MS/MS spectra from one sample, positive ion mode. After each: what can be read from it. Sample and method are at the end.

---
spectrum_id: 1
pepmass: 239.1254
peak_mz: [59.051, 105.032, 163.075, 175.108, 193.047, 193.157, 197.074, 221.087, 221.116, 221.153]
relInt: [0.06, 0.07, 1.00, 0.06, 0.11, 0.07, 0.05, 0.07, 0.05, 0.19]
assignment: ["C3H7O+", "C7H5O+", "C10H11O2+", null, null, null, null, null, "C13H17O3+", null]
Call: C13H19O4+; most likely C13H18O4 as [M+H]+. No structure assigned. This scan alone may not settle the call. Retention time: 16.7 min.
Ranked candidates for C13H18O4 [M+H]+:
- 0.11 1-(2-hydroxypropoxy)propan-2-yl benzoate, CC(O)COCC(C)OC(=O)c1ccccc1
- 0.07 1-(1-hydroxypropan-2-yloxy)propan-2-yl benzoate, CC(CO)OCC(C)OC(=O)c1ccccc1
- 0.82 none of these

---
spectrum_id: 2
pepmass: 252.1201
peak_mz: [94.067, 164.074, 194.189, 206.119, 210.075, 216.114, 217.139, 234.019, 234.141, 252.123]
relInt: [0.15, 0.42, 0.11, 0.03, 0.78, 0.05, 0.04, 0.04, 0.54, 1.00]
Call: Tentative composition C11H19NNaO4+. Another ion of the same compound would help confirm this. Retention time: 16.8 min.

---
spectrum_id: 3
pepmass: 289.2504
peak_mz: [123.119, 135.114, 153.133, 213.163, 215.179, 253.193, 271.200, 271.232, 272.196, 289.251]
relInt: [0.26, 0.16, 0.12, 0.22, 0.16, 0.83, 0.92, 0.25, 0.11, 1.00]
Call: Tentative composition C20H33O+. This scan alone may not settle the call. Retention time: 16.9 min.

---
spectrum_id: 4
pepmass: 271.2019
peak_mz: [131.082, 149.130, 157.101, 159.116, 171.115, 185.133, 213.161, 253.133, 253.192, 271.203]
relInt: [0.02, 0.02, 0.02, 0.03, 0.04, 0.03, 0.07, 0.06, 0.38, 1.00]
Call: Tentative composition C19H27O+. This scan alone may not settle the call. Retention time: 16.9 min.

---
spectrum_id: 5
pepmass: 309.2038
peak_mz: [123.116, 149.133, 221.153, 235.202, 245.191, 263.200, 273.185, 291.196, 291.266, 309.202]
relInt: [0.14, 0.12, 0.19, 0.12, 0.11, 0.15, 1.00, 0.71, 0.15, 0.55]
assignment: ["C9H15+", "C11H17+", "C14H21O2+", null, "C17H25O+", "C17H27O2+", "C18H25O2+", "C18H27O3+", null, null]
Call: Tentative composition C18H29O4+. Retention time: 16.7 min.

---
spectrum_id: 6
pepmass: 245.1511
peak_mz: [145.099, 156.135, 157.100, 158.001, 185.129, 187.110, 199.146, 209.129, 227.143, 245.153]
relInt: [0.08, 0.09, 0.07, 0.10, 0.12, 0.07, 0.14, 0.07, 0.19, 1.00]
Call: Tentative composition C16H21O2+. This scan alone may not settle the call. Retention time: 17.0 min.

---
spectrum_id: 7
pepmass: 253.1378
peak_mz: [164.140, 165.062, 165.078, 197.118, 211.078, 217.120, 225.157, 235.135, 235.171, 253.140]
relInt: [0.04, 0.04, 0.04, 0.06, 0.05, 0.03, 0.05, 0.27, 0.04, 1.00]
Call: Ion formula C12H22NaO4+; adduct and structure open. Another ion of the same compound would help confirm this. Retention time: 16.8 min.

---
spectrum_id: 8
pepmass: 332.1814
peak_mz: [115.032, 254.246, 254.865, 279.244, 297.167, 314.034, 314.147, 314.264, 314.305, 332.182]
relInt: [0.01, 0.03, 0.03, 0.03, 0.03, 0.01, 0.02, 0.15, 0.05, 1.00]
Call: Ion formula C17H27NNaO4+; adduct and structure open. Another ion of the same compound would help confirm this. Retention time: 16.9 min.

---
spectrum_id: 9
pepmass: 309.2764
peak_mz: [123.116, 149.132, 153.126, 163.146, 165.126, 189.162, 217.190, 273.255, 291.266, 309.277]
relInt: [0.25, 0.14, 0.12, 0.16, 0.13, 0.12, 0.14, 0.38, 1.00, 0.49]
assignment: ["C9H15+", "C11H17+", "C10H17O+", null, "C11H17O+", null, null, "C20H33+", "C20H35O+", "C20H37O2+ precursor"]
Call: Ion formula C20H37O2+; adduct and structure open. This scan alone may not settle the call. Retention time: 16.9 min.

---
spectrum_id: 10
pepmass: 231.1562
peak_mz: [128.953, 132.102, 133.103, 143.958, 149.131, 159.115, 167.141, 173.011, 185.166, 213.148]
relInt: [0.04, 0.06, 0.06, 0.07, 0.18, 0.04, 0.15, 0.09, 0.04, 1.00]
assignment: [null, null, null, null, "C11H17+", null, "C11H19O+", null, null, "C12H21O3+"]
Call: Tentative composition C12H23O4+. Another ion of the same compound would help confirm this. Retention time: 16.8 min.

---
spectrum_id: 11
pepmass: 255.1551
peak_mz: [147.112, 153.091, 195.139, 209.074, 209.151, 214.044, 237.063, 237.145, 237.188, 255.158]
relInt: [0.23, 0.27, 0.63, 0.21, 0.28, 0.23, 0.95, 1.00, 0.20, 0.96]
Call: Tentative composition C12H24NaO4+. This scan alone may not settle the call. Retention time: 17.0 min.

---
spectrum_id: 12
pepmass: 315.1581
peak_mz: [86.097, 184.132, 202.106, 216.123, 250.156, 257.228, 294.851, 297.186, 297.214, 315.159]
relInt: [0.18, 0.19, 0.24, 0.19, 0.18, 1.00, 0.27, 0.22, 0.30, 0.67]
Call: Tentative composition C19H24ClN2+. This scan alone may not settle the call. Much of the strong signal is not assigned to this ion. Retention time: 17.0 min.

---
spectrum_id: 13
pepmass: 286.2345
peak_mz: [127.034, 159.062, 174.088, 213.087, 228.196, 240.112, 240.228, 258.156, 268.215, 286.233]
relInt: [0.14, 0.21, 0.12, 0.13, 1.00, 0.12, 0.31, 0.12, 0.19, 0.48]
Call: Tentative composition C16H32NO3+. This scan alone may not settle the call. Retention time: 16.7 min.

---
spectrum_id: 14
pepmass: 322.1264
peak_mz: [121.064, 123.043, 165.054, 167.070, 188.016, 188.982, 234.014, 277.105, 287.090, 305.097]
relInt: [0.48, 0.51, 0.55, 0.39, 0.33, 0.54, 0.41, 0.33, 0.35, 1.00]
assignment: ["C8H9O+", "C7H7O2+", "C9H9O3+", "C9H11O3+", null, null, null, "C15H17O5+", "C16H15O5+", null]
Call: Tentative composition C16H20NO6+. Another ion of the same compound would help confirm this. Retention time: 16.7 min.

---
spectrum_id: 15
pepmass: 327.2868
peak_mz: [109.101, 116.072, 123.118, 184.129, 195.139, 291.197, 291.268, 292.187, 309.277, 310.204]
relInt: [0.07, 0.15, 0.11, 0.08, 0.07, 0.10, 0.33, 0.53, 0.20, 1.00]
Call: Tentative composition C20H39O3+. Another ion of the same compound would help confirm this. Much of the strong signal is not assigned to this ion. Retention time: 16.8 min.

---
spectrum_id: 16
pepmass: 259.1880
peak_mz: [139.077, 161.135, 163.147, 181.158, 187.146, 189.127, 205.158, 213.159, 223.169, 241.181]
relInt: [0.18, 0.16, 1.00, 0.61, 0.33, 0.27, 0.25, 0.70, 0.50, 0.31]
assignment: ["C8H11O2+", null, "C12H19+", "C12H21O+", "C14H19+", "C13H17O+", "C14H21O+", null, "C14H23O2+", "C14H25O3+"]
Call: Tentative composition C14H27O4+. Retention time: 16.8 min.

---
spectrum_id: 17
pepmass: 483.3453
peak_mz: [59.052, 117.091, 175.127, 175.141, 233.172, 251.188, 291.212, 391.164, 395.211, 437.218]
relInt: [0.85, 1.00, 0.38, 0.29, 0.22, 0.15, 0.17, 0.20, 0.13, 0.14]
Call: Tentative composition C31H47O4+. Retention time: 17.0 min.

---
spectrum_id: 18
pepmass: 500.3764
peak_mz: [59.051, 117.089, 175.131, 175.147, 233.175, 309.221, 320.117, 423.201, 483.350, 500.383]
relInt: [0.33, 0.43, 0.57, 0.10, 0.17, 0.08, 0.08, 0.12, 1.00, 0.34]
assignment: ["C3H7O+", null, "C9H19O3+", "C13H19+", "C12H25O4+", null, null, null, "C24H51O9+", "C24H54NO9+ precursor"]
Call: Tentatively PPG (8), CC(O)COC(C)COC(C)COC(C)COC(C)COC(C)COC(C)COC(C)CO or a related isomer (C24H50O9, [M+NH4]+). Class: Organooxygen compounds. Retention time: 17.0 min.
Ranked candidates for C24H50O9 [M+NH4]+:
- 0.19 PPG (8), CC(O)COC(C)COC(C)COC(C)COC(C)COC(C)COC(C)COC(C)CO
- 0.07 CC(O)COC(C)COC(C)COC(C)COCC(C)OCC(C)OCC(C)OCC(C)O
- 0.06 OCCCOCCCOCCCOCCCOCCCOCCCOCCCOCCCO
- 0.68 none of these

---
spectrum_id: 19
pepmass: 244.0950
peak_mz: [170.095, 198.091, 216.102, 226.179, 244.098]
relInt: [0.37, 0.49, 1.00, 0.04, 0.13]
assignment: ["C12H12N+", "C13H12NO+", "C13H14NO2+", null, "C14H14NO3+ precursor"]
Call: Tentatively 2-(2-formylpyrrol-1-yl)-3-phenylpropanoic acid, O=Cc1cccn1C(Cc1ccccc1)C(=O)O (C14H13NO3, [M+H]+). Retention time: 16.8 min.
Ranked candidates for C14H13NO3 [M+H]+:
- 0.67 2-(2-formylpyrrol-1-yl)-3-phenylpropanoic acid, O=Cc1cccn1C(Cc1ccccc1)C(=O)O
- 0.04 O=C(O)C1=CCC2C(Cc3ccccc3)C(=O)N12
- 0.29 none of these

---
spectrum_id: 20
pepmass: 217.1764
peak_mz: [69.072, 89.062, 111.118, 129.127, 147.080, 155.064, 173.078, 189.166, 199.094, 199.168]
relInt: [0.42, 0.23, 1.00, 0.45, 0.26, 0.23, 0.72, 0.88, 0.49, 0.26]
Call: Neutral losses: H2O to 199.168. Small ions: 111.118 C8H15+. Retention time: 16.7 min.

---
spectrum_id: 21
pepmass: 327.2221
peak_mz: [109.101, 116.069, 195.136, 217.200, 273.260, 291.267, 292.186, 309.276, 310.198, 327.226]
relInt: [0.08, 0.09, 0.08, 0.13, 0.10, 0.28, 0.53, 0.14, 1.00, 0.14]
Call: Tentative formulas, best first: C16H31N4OS+ (score 0.21, explains 65%). Neutral losses: NH3 to 310.198, H2O + NH3 to 292.186. Small ions: 116.069 C5H10NO2+. Retention time: 16.9 min.

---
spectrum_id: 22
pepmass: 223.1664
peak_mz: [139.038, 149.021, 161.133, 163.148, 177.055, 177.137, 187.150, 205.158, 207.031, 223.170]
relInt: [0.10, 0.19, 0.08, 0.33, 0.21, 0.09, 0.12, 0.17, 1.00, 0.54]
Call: C14H23O2+; most likely C14H22O2 as [M+H]+. No structure assigned. Retention time: 16.8 min.

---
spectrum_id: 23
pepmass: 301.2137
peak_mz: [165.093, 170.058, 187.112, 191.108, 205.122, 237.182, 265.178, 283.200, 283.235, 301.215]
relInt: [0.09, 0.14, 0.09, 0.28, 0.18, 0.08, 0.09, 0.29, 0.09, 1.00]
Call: Tentative composition C20H29O2+. This scan alone may not settle the call. Retention time: 17.1 min.

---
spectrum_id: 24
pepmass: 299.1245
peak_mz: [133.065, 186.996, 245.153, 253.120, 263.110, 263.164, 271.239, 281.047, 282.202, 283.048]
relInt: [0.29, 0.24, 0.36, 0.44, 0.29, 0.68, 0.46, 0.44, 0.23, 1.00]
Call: Tentative composition C18H19O4+. This scan alone may not settle the call. Much of the strong signal is not assigned to this ion. Retention time: 16.8 min.

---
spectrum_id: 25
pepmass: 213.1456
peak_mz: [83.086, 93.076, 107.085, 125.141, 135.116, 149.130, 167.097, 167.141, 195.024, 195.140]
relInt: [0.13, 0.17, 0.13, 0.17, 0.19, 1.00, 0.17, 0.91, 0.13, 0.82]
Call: Ion formula C12H21O3+; adduct and structure open. This scan alone may not settle the call. Retention time: 16.8 min.

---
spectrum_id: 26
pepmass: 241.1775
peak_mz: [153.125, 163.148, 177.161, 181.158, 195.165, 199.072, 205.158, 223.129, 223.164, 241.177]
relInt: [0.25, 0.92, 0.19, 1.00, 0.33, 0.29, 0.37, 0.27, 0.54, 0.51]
assignment: [null, "C12H19+", null, "C12H21O+", null, null, "C14H21O+", null, null, null]
Call: Ion formula C14H25O3+; adduct and structure open. This scan alone may not settle the call. Retention time: 16.8 min.

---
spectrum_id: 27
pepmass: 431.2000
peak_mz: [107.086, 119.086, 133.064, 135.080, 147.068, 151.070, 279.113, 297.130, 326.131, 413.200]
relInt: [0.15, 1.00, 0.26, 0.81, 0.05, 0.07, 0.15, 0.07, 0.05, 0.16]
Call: Tentative formulas, best first: C23H31N2O4S+ (score 0.17, explains 88%). Retention time: 16.9 min.

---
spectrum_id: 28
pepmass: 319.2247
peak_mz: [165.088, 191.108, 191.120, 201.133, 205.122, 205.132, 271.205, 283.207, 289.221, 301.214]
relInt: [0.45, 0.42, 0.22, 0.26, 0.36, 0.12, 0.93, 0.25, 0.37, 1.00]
assignment: [null, "C12H15O2+", null, null, "C13H17O2+", null, "C19H27O+", "C20H27O+", null, "C20H29O2+"]
Call: C20H31O3+; most likely C20H30O3 as [M+H]+. No structure assigned. This scan alone may not settle the call. Retention time: 17.1 min.

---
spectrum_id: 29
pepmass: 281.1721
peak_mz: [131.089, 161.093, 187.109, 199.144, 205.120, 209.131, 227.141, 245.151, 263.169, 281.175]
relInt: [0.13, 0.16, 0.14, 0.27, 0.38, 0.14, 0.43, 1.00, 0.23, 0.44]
assignment: [null, null, null, null, null, "C16H17+", "C16H19O+", "C16H21O2+", null, "C16H25O4+ precursor"]
Call: Tentative composition C16H25O4+. Retention time: 16.8 min.

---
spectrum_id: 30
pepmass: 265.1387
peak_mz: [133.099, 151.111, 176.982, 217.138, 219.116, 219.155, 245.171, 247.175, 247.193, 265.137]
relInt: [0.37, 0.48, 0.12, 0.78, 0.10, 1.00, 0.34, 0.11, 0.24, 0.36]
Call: Neutral losses: CH4S to 217.138. Retention time: 17.0 min.

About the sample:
Species: Aspergillus sydowii
Mass spectrometer: TripleTOF 5600
This injection: method: TripleTOF 5600+ positive, Phenyl-Hexyl nanoLC; strain: EXF-12860; material: culture supernatant; treatment: 1 M NaCl (optimal); time: 4 days
Study: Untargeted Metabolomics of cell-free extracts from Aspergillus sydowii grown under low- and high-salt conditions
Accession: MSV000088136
